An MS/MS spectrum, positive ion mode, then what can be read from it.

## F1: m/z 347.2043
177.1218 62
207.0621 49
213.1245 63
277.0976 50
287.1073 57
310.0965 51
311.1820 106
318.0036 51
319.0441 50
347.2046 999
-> Neutral losses: 2 H2O to 311.1820. Observed at 181 s.

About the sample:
Sample origin: Homo sapiens
Instrument: maXis
Preparation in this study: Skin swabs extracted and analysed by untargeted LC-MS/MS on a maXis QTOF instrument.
Material: skin swab
Clinical group: healthy
Title: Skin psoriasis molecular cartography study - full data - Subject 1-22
Tags: Skin, Psoriasis
